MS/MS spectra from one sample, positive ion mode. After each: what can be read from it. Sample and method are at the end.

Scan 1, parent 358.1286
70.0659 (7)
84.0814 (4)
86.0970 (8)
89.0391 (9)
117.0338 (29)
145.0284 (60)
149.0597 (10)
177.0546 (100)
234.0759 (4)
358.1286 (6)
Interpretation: Best ion formula, uncertain: C19H20NO6+. (p = 0.83). Collision energy 27.5.
Peak assignments: 70.0659 C4H8N+; 86.0970 C5H12N+; 89.0391 C7H5+; 117.0338 C8H5O+; 145.0284 C9H5O2+; 149.0597 C9H9O2+; 177.0546 C10H9O3+ (loss of C9H11NO3); 234.0759 C12H12NO4+ (loss of C7H8O2); 358.1286 C19H20NO6+ precursor

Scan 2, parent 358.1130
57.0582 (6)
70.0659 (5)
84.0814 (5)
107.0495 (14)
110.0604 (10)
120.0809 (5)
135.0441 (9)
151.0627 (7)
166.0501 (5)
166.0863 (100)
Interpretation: Likely formula C15H19NO9 ([M+H]+, ion C15H20NO9+). (p = 0.82). Collision energy 27.5.
Peak assignments: 70.0659 C4H8N+; 84.0814 C5H10N+; 107.0495 C7H7O+; 110.0604 C6H8NO+; 120.0809 C8H10N+; 135.0441 C8H7O2+; 166.0501 C8H8NO3+ (loss of C7H12O6); 166.0863 C9H12NO2+ (loss of C6H8O7)

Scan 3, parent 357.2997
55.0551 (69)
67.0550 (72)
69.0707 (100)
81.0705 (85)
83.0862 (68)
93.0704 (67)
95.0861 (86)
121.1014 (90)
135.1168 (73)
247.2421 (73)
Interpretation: A weak lead: MG 18:1, C21H40O4, [M+H]+. (p = 0.51). Collision energy 27.5.
Peak assignments: 55.0551 C4H7+; 67.0550 C5H7+; 69.0707 C5H9+; 81.0705 C6H9+; 83.0862 C6H11+; 93.0704 C7H9+; 95.0861 C7H11+; 121.1014 C9H13+; 135.1168 C10H15+; 247.2421 C18H31+ (loss of C3H10O4)

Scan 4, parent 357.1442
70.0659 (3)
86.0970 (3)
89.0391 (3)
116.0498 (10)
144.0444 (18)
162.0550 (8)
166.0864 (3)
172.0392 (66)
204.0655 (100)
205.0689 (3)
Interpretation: Likely formula C19H20N2O5 ([M+H]+, ion C19H21N2O5+). (p = 0.75). Collision energy 27.5.
Peak assignments: 116.0498 C8H6N+; 144.0444 C9H6NO+; 162.0550 C9H8NO2+ (loss of C10H13NO3); 172.0392 C10H6NO2+ (loss of C9H15NO3); 204.0655 C11H10NO3+ (loss of C8H11NO2)

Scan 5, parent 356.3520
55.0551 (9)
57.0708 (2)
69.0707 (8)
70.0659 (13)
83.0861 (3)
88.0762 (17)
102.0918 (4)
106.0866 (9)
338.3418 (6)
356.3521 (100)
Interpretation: Likely n-oleyldiethanolamine, CCCCCCCCC=CCCCCCCCCN(CCO)CCO or a close isomer (C22H45NO2, [M+H]+). (p = 0.72). Collision energy 27.5.
Peak assignments: 55.0551 C4H7+; 57.0708 C4H9+; 69.0707 C5H9+; 70.0659 C4H8N+; 83.0861 C6H11+; 88.0762 C4H10NO+; 102.0918 C5H12NO+; 106.0866 C4H12NO2+; 338.3418 C22H44NO+ (loss of H2O); 356.3521 C22H46NO2+ precursor
Ranked candidates for C22H45NO2 [M+H]+: n-oleyldiethanolamine, CCCCCCCCC=CCCCCCCCCN(CCO)CCO (72%); something else (28%)

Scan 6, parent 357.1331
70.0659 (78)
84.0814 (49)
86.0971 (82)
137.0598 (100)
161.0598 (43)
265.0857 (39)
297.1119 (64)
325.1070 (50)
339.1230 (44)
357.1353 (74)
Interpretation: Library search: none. No formula scored well. Neutral losses: H2O to 339.1230, CH4O to 325.1070, C2H4O2 to 297.1119. Fragments with one fitting formula: 84.0814 C5H10N+. Possible markers: 84.0814 (lysine or pipecolate immonium). Collision energy 27.5.

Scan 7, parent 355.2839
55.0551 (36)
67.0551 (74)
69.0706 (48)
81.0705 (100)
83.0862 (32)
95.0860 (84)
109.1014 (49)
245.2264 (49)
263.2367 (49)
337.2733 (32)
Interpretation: Likely formula C21H38O4 ([M+H]+, ion C21H39O4+). (p = 0.97). Collision energy 27.5.
Peak assignments: 55.0551 C4H7+; 67.0551 C5H7+; 69.0706 C5H9+; 81.0705 C6H9+; 83.0862 C6H11+; 95.0860 C7H11+; 109.1014 C8H13+; 245.2264 C18H29+ (loss of C3H10O4); 263.2367 C18H31O+ (loss of C3H8O3); 337.2733 C21H37O3+ (loss of H2O)

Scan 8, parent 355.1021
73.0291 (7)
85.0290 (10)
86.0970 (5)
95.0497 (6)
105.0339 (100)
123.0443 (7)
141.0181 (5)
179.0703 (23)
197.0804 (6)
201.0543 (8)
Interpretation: [M+H-H2O]+ of C16H20O10; a weak lead is O=C(OCC(O)COC1OC(C(=O)O)C(O)C(O)C1O)c1ccccc1 or something close to it. Class: Organooxygen compounds. (p = 0.60). Collision energy 27.5.
Peak assignments: 73.0291 C3H5O2+; 85.0290 C4H5O2+; 95.0497 C6H7O+; 105.0339 C7H5O+; 123.0443 C7H7O2+; 141.0181 C6H5O4+; 179.0703 C10H11O3+ (loss of C6H8O6); 197.0804 C10H13O4+ (loss of C6H6O5); 201.0543 C12H9O3+ (loss of C4H10O6)
Ranked candidates for C16H20O10 [M+H-H2O]+: O=C(OCC(O)COC1OC(C(=O)O)C(O)C(O)C1O)c1ccccc1 (60%); O=C(OCC(CO)OC1OC(C(=O)O)C(O)C(O)C1O)c1ccccc1 (in silico) (4%); something else (36%)

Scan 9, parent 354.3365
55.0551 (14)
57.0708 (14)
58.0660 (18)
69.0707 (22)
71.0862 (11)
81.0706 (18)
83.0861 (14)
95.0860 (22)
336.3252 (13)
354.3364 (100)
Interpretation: Likely formula C22H43NO2 ([M+H]+, ion C22H44NO2+). (p = 0.75). Collision energy 27.5.
Peak assignments: 55.0551 C4H7+; 57.0708 C4H9+; 58.0660 C3H8N+; 69.0707 C5H9+; 71.0862 C5H11+; 81.0706 C6H9+; 83.0861 C6H11+; 95.0860 C7H11+; 354.3364 C22H44NO2+ precursor

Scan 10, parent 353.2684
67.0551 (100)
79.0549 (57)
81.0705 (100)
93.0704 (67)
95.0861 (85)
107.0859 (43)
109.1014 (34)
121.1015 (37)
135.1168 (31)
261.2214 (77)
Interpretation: A weak lead: MG 18:3, C21H36O4, [M+H]+. (p = 0.57). Collision energy 27.5.
Peak assignments: 67.0551 C5H7+; 79.0549 C6H7+; 81.0705 C6H9+; 93.0704 C7H9+; 95.0861 C7H11+; 107.0859 C8H11+; 109.1014 C8H13+; 121.1015 C9H13+; 135.1168 C10H15+; 261.2214 C18H29O+ (loss of C3H8O3)

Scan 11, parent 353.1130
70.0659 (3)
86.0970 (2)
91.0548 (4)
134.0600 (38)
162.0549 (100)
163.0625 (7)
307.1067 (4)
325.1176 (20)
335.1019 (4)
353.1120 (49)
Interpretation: Likely formula C19H16N2O5 ([M+H]+, ion C19H17N2O5+). (p = 0.82). Collision energy 27.5.
Peak assignments: 134.0600 C8H8NO+; 162.0549 C9H8NO2+ (loss of C10H9NO3); 353.1120 C19H17N2O5+ precursor

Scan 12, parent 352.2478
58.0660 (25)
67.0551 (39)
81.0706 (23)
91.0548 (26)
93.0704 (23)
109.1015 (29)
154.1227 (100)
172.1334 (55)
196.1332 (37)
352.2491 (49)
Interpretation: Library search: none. No formula scored well. Fragments with one fitting formula: 172.1334 C9H18NO2+, 154.1227 C9H16NO+, 109.1015 C8H13+, 93.0704 C7H9+. Collision energy 27.5.

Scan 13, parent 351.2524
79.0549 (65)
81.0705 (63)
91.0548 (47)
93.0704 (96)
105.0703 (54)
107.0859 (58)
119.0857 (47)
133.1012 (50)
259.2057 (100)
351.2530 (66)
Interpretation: A weak lead: MG 18:4, C21H34O4, [M+H]+. (p = 0.51). Collision energy 27.5.
Peak assignments: 79.0549 C6H7+; 81.0705 C6H9+; 91.0548 C7H7+; 93.0704 C7H9+; 105.0703 C8H9+; 107.0859 C8H11+; 119.0857 C9H11+; 133.1012 C10H13+; 259.2057 C18H27O+ (loss of C3H8O3); 351.2530 C21H35O4+ precursor

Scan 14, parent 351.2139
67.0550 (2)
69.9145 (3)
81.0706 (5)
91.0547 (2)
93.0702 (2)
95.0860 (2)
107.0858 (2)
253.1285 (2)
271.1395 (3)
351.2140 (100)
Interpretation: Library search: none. No formula scored well. Fragments with one fitting formula: 107.0858 C8H11+, 95.0860 C7H11+, 93.0702 C7H9+, 91.0547 C7H7+. Possible markers: 91.0547 (benzyl or tropylium). Collision energy 27.5.

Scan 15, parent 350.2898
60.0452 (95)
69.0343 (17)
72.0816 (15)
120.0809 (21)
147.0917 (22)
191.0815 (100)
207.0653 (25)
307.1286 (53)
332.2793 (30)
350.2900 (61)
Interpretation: Likely formula C18H39NO5 ([M+H]+, ion C18H40NO5+). (p = 0.97). Collision energy 27.5.
Peak assignments: 60.0452 C2H6NO+; 69.0343 C4H5O+; 72.0816 C4H10N+; 120.0809 C8H10N+; 332.2793 C18H38NO4+ (loss of H2O); 350.2900 C18H40NO5+ precursor

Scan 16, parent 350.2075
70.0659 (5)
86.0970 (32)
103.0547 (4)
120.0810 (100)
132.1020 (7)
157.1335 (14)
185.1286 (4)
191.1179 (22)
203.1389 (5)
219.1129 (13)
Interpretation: [M+H]+ of C18H27N3O4; a weak lead is Ala-Phe-Ile, CCC(C)C(NC(=O)C(Cc1ccccc1)NC(=O)C(C)N)C(=O)O or something close to it. (p = 0.52). Collision energy 27.5.
Peak assignments: 70.0659 C4H8N+; 86.0970 C5H12N+; 120.0810 C8H10N+; 132.1020 C6H14NO2+; 157.1335 C8H17N2O+ (loss of C10H11NO3); 185.1286 C9H17N2O2+ (loss of C9H11NO2); 191.1179 C11H15N2O+ (loss of C7H13NO3); 203.1389 C9H19N2O3+ (loss of C9H9NO); 219.1129 C12H15N2O2+ (loss of C6H13NO2)
Ranked candidates for C18H27N3O4 [M+H]+: Ala-Phe-Leu, CC(C)CC(NC(=O)C(Cc1ccccc1)NC(=O)C(C)N)C(=O)O (16%); Ala-Phe-Ile, CCC(C)C(NC(=O)C(Cc1ccccc1)NC(=O)C(C)N)C(=O)O (12%); something else (72%)

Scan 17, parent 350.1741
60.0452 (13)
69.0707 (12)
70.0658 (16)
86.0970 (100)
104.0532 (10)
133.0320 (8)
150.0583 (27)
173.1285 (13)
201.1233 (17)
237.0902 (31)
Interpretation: [M+H]+ of C14H27N3O5S; a weak lead is Ile-Ser-Met, CCC(C)C(N)C(=O)NC(CO)C(=O)NC(CCSC)C(=O)O or something close to it. Class: Polypeptides. (p = 0.52). Collision energy 27.5.
Peak assignments: 60.0452 C2H6NO+; 69.0707 C5H9+; 70.0658 C4H8N+; 86.0970 C5H12N+; 104.0532 C4H10NS+; 133.0320 C5H9O2S+; 150.0583 C5H12NO2S+; 173.1285 C8H17N2O2+ (loss of C6H11NO3S); 201.1233 C9H17N2O3+ (loss of C5H11NO2S); 237.0902 C8H17N2O4S+ (loss of C6H11NO)
Ranked candidates for C14H27N3O5S [M+H]+: Ile-Ser-Met, CCC(C)C(N)C(=O)NC(CO)C(=O)NC(CCSC)C(=O)O (52%); something else (48%)

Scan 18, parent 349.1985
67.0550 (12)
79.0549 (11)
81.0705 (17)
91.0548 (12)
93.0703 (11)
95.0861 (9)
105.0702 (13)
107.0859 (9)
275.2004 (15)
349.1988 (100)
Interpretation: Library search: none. No formula scored well. Fragments with one fitting formula: 107.0859 C8H11+, 105.0702 C8H9+, 95.0861 C7H11+, 93.0703 C7H9+, 91.0548 C7H7+. Possible markers: 91.0548 (benzyl or tropylium). Collision energy 27.5.

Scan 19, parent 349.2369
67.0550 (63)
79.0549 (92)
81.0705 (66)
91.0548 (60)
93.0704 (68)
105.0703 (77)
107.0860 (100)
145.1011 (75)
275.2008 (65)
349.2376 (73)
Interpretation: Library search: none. No formula scored well. Fragments with one fitting formula: 145.1011 C11H13+, 107.0860 C8H11+, 105.0703 C8H9+, 93.0704 C7H9+, 91.0548 C7H7+. Possible markers: 91.0548 (benzyl or tropylium). Collision energy 27.5.

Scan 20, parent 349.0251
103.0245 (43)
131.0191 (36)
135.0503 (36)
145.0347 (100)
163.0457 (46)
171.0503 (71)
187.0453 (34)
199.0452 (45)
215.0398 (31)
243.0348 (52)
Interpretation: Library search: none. No formula scored well. Collision energy 27.5.

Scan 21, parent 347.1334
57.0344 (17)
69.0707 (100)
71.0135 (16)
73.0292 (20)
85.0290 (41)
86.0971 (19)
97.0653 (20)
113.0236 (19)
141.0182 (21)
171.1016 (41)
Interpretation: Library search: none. No formula scored well. Neutral losses: C6H8O6 to 171.1016. Fragments with one fitting formula: 171.1016 C9H15O3+, 141.0182 C6H5O4+, 113.0236 C5H5O3+, 97.0653 C6H9O+. Collision energy 27.5.

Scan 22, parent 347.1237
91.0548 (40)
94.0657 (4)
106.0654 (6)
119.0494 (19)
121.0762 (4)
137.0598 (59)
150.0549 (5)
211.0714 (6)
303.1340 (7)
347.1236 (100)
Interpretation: Likely Miraxanthin V, O=C(O)C1=CC(=CC=NCCc2ccc(O)c(O)c2)CC(C(=O)O)N1 (C17H18N2O6, [M+H]+). (p = 0.76). Collision energy 27.5.
Peak assignments: 91.0548 C7H7+ benzyl/tropylium; 94.0657 C6H8N+; 106.0654 C7H8N+; 119.0494 C8H7O+; 121.0762 C7H9N2+; 137.0598 C8H9O2+ (*CCc1ccc(O)c(O)c1); 150.0549 C8H8NO2+ (loss of C9H11NO4); 211.0714 C9H11N2O4+ (*N=CC=C1C=C(C(=O)O)NC(C(=O)O)C1); 303.1340 C16H19N2O4+ (loss of CO2); 347.1236 C17H19N2O6+ precursor
Ranked candidates for C17H18N2O6 [M+H]+: Miraxanthin V, O=C(O)C1=CC(=CC=NCCc2ccc(O)c(O)c2)CC(C(=O)O)N1 (76%); something else (24%)

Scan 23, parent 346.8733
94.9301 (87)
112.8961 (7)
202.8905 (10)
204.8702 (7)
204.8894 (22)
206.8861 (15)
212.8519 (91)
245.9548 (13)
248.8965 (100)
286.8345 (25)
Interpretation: Reads as inorganic or metal-containing ion. (p = 0.80). Collision energy 27.5.

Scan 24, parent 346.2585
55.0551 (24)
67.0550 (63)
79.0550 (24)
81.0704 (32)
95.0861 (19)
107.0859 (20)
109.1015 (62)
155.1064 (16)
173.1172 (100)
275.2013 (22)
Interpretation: Likely formula C18H32O5 ([M+NH4]+, ion C18H36NO5+). Class: Fatty Acyls. (p = 0.85). Collision energy 27.5.
Peak assignments: 55.0551 C4H7+; 67.0550 C5H7+; 79.0550 C6H7+; 81.0704 C6H9+; 95.0861 C7H11+; 107.0859 C8H11+; 109.1015 C8H13+; 155.1064 C9H15O2+ (loss of C9H21NO3); 173.1172 C9H17O3+ (loss of C9H19NO2); 275.2013 C18H27O2+ (loss of H9NO3)

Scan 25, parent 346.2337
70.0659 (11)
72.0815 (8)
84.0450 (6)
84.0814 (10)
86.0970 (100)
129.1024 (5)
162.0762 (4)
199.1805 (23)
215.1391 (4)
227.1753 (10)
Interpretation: [M+H]+ of C16H31N3O5; a weak lead is Leu-Leu-Thr, CC(C)CC(N)C(=O)NC(CC(C)C)C(=O)NC(C(=O)O)C(C)O or something close to it. Class: Polypeptides. (p = 0.50). Collision energy 27.5.
Peak assignments: 70.0659 C4H8N+; 72.0815 C4H10N+; 84.0450 C4H6NO+; 84.0814 C5H10N+; 86.0970 C5H12N+; 129.1024 C6H13N2O+; 199.1805 C11H23N2O+ (loss of C5H9NO4); 215.1391 C10H19N2O3+ (loss of C6H13NO2); 227.1753 C12H23N2O2+ (loss of C4H9NO3)

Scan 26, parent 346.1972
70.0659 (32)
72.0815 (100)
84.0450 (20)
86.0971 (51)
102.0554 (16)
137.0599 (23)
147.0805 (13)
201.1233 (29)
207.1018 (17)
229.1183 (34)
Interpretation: Likely formula C15H27N3O6 ([M+H]+, ion C15H28N3O6+). (p = 0.72). Collision energy 27.5.
Peak assignments: 70.0659 C4H8N+; 72.0815 C4H10N+; 84.0450 C4H6NO+; 86.0971 C5H12N+; 102.0554 C4H8NO2+; 137.0599 C8H9O2+; 147.0805 C10H11O+ (loss of C5H17N3O5); 201.1233 C9H17N2O3+ (loss of C6H11NO3); 207.1018 C12H15O3+ (loss of C3H13N3O3); 229.1183 C10H17N2O4+ (loss of C5H11NO2)
Ranked candidates for C15H27N3O6 [M+H]+: Glu-Val-Val, CC(C)C(NC(=O)C(NC(=O)C(N)CCC(=O)O)C(C)C)C(=O)O (14%); Leu-Asp-Val, CC(C)CC(N)C(=O)NC(CC(=O)O)C(=O)NC(C(=O)O)C(C)C (8%); Val-Glu-Val, CC(C)C(N)C(=O)NC(CCC(=O)O)C(=O)NC(C(=O)O)C(C)C (7%); something else (71%)

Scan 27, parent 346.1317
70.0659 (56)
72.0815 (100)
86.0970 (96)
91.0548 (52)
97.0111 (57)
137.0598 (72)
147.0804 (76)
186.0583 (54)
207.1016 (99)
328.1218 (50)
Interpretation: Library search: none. No formula scored well. Neutral losses: H2O to 328.1218. Fragments with one fitting formula: 91.0548 C7H7+, 86.0970 C5H12N+. Possible markers: 91.0548 (benzyl or tropylium), 86.0970 (leucine or isoleucine immonium). Collision energy 27.5.

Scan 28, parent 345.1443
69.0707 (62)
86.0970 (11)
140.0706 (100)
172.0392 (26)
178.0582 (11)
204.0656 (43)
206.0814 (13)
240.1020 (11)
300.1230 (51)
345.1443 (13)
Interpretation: Best ion formula, uncertain: C18H21N2O5+. This spectrum alone may not be enough to confirm it. (p = 0.70). Collision energy 27.5.
Peak assignments: 69.0707 C5H9+; 86.0970 C5H12N+; 140.0706 C7H10NO2+; 172.0392 C10H6NO2+ (loss of C8H15NO3); 204.0656 C11H10NO3+ (loss of C7H11NO2); 206.0814 C11H12NO3+ (loss of C7H9NO2); 240.1020 C15H14NO2+ (loss of C3H7NO3); 300.1230 C17H18NO4+ (loss of CH3NO); 345.1443 C18H21N2O5+ precursor
Ranked candidates for C18H20N2O5 [M+H]+: Tyr-Tyr, NC(Cc1ccc(O)cc1)C(=O)NC(Cc1ccc(O)cc1)C(=O)O (53%); something else (47%)

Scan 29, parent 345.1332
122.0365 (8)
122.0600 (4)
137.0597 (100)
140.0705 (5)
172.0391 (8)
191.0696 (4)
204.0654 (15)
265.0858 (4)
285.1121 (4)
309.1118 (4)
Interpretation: Likely formula C19H20O6 ([M+H]+, ion C19H21O6+). (p = 0.70). Collision energy 27.5.
Peak assignments: 137.0597 C8H9O2+; 285.1121 C17H17O4+ (loss of C2H4O2)

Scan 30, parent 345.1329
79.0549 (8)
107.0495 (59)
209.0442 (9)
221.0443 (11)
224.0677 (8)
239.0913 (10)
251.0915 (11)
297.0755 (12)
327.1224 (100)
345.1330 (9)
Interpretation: [M+H]+ of C19H20O6; a weak lead is COc1cc2c(c(OC)c1OC)C(=O)C(Cc1ccccc1O)CO2 or something close to it. Class: Homoisoflavonoids. (p = 0.52). Collision energy 27.5.
Peak assignments: 79.0549 C6H7+; 107.0495 C7H7O+; 209.0442 C10H9O5+ (loss of C9H12O); 221.0443 C11H9O5+ (loss of C8H12O); 239.0913 C12H15O5+ (loss of C7H6O); 251.0915 C13H15O5+ (loss of C6H6O); 297.0755 C17H13O5+ (loss of C2H8O); 327.1224 C19H19O5+ (loss of H2O); 345.1330 C19H21O6+ precursor
Ranked candidates for C19H20O6 [M+H]+: COc1cc2c(c(OC)c1OC)C(=O)C(Cc1ccccc1O)CO2 (33%); something else (67%)

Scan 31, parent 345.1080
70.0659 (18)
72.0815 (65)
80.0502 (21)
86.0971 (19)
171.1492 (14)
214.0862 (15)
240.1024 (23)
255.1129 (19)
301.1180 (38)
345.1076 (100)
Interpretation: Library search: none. No formula scored well. Neutral losses: CO2 to 301.1180. Collision energy 27.5.

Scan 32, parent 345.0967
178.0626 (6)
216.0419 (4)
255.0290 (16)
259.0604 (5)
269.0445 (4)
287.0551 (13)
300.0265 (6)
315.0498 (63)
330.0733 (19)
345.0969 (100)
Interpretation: [M+H]+ of C18H16O7; a weak lead is 7-demethylrobustigenin, COc1cc(OC)c(-c2coc3cc(O)cc(O)c3c2=O)cc1OC or something close to it. (p = 0.51). Collision energy 27.5.
Peak assignments: 178.0626 C10H10O3+•; 259.0604 C14H11O5+ (loss of C4H6O2); 269.0445 C15H9O5+ (loss of C3H8O2); 287.0551 C15H11O6+ (loss of C3H6O); 315.0498 C16H11O7+ (loss of C2H6); 330.0733 C17H14O7+•; 345.0969 C18H17O7+ precursor
Ranked candidates for C18H16O7 [M+H]+: 7-demethylrobustigenin, COc1cc(OC)c(-c2coc3cc(O)cc(O)c3c2=O)cc1OC (42%); something else (58%)

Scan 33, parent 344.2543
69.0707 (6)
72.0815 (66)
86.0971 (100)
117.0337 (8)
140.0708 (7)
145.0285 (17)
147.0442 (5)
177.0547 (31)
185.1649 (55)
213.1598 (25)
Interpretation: [M+H]+ of C17H33N3O4; a weak lead is Val-Leu-Ile, CCC(C)C(NC(=O)C(CC(C)C)NC(=O)C(N)C(C)C)C(=O)O or something close to it. Class: Polypeptides. (p = 0.51). Collision energy 27.5.
Peak assignments: 69.0707 C5H9+; 72.0815 C4H10N+; 86.0971 C5H12N+; 117.0337 C8H5O+; 140.0708 C7H10NO2+; 145.0285 C9H5O2+ (loss of C8H29N3O2); 147.0442 C9H7O2+ (loss of C8H27N3O2); 177.0547 C10H9O3+ (loss of C7H25N3O); 185.1649 C10H21N2O+ (loss of C7H13NO3); 213.1598 C11H21N2O2+ (loss of C6H13NO2)
Ranked candidates for C17H33N3O4 [M+H]+: Val-Ile-Ile, CCC(C)C(NC(=O)C(NC(=O)C(N)C(C)C)C(C)CC)C(=O)O (6%); Val-Ile-Leu, CCC(C)C(NC(=O)C(N)C(C)C)C(=O)NC(CC(C)C)C(=O)O (4%); Val-Leu-Ile, CCC(C)C(NC(=O)C(CC(C)C)NC(=O)C(N)C(C)C)C(=O)O (3%); something else (87%)

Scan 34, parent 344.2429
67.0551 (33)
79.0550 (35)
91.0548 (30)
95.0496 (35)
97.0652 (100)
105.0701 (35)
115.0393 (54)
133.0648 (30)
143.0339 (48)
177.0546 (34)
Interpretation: Likely formula C18H30O5 ([M+NH4]+, ion C18H34NO5+). (p = 0.82). Collision energy 27.5.
Peak assignments: 67.0551 C5H7+; 79.0550 C6H7+; 91.0548 C7H7+; 95.0496 C6H7O+; 97.0652 C6H9O+; 105.0701 C8H9+; 115.0393 C5H7O3+; 133.0648 C9H9O+; 143.0339 C6H7O4+; 177.0546 C10H9O3+ (loss of C8H25NO2)

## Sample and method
Species named by the depositors: Portulaca oleracea
Instrument: Q Exactive
Data set: Reference metabolome of Portulaca oleracea, several tissues, redundant spectra removed
